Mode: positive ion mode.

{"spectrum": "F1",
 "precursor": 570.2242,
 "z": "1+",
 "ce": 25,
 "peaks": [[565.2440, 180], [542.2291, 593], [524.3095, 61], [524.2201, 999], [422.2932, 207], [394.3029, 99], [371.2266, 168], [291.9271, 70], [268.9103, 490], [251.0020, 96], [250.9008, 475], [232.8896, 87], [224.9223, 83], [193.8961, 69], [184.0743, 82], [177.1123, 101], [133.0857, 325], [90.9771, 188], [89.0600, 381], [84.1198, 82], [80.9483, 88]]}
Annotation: Mass differences fit CH2O2 to 524.2201. By mass alone: 133.0857 C6H13O3+, 89.0600 C4H9O2+. tR 6.3 min.

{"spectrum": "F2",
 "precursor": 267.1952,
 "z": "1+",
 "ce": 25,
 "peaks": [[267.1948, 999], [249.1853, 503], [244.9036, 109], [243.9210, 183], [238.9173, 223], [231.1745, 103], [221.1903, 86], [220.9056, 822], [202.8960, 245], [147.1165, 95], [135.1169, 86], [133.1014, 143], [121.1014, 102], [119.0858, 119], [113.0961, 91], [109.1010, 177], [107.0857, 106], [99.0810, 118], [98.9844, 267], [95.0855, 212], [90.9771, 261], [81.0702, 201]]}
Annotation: The ion is C16H27O3+. tR 6.5 min.

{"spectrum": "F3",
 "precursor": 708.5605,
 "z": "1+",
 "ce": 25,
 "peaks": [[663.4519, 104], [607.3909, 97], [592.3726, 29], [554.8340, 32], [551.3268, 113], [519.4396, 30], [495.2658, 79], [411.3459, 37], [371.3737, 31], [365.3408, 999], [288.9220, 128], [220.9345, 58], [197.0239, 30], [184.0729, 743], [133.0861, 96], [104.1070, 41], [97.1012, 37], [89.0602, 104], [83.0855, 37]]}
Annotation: By mass alone: 133.0861 C6H13O3+, 89.0602 C4H9O2+. tR 6.5 min.

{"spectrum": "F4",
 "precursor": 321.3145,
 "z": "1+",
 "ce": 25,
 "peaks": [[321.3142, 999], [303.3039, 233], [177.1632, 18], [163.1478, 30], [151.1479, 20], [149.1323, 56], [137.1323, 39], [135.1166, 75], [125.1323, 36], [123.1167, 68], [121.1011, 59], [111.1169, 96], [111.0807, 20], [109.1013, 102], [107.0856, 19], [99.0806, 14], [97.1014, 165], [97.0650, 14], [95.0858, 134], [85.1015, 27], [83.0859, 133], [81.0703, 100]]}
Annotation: The ion is C22H41O+. Class: Fatty Acyls. Possibly formed in the source. tR 6.2 min.
Peaks:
- 321.3142: precursor
- 177.1632: C13H21+
- 163.1478: C12H19+
- 151.1479: C11H19+
- 149.1323: C11H17+
- 137.1323: C10H17+
- 135.1166: C10H15+
- 125.1323: C9H17+
- 123.1167: C9H15+
- 121.1011: C9H13+
- 111.1169: C8H15+
- 111.0807: C7H11O+
- 109.1013: C8H13+
- 107.0856: C8H11+
- 99.0806: C6H11O+
- 97.1014: C7H13+
- 97.0650: C6H9O+
- 95.0858: C7H11+
- 85.1015: C6H13+
- 83.0859: C6H11+
- 81.0703: C6H9+

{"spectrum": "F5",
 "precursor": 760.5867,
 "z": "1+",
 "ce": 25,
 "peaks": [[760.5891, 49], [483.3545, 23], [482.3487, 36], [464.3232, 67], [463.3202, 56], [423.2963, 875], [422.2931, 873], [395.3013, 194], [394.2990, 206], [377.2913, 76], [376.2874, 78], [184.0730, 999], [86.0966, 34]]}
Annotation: Best ion formula, uncertain: C42H83NO8P+. The spectrum may be mixed. tR 6.3 min.

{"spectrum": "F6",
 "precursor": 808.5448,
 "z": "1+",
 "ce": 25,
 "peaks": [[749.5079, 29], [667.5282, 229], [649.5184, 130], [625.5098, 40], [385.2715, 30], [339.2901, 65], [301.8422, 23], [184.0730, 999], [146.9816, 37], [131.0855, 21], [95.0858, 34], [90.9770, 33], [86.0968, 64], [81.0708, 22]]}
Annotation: Best ion formula, uncertain: C45H79NO9P+. tR 6.7 min.
Peaks:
- 339.2901: C21H39O3+
- 184.0730: C5H15NO4P+
- 86.0968: C5H12N+

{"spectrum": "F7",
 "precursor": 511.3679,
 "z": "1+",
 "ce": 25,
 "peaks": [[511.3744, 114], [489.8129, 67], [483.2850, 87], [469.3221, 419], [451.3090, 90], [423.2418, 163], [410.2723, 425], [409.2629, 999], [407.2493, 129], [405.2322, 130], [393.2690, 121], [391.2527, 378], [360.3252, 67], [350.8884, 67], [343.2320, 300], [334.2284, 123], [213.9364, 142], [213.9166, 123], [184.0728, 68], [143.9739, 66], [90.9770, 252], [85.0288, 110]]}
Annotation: Mass differences fit C3H6 to 469.3221. By mass alone: 85.0288 C4H5O2+. Ranked ion formulas (unconfirmed): C35H47N2O+ 0.11. tR 6.3 min.

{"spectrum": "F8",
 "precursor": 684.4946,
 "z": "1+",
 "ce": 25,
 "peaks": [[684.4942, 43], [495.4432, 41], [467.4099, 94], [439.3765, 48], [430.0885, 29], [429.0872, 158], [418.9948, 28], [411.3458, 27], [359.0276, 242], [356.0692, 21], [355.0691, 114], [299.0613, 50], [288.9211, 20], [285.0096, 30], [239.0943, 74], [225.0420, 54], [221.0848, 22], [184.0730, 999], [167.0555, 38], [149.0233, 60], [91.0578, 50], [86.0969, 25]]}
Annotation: Tentatively the lipid LPC 30:4 (C38H70NO7P, [M+H]+). The spectrum may be mixed. tR 6.7 min.
Peaks:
- 684.4942: precursor
- 467.4099: C29H55O4+
- 184.0730: C5H15NO4P+
- 149.0233: C8H5O3+

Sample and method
Organism: Homo sapiens
Instrument: ABI Sciex 6600 TripleTOF
Study design: Untargeted metabolomics of wild-type and circLARP2-deficient (CRISPR knockout) PLC hepatocellular carcinoma cells. The study asks how loss of this circular RNA changes cellular metabolism and lipid content.
Run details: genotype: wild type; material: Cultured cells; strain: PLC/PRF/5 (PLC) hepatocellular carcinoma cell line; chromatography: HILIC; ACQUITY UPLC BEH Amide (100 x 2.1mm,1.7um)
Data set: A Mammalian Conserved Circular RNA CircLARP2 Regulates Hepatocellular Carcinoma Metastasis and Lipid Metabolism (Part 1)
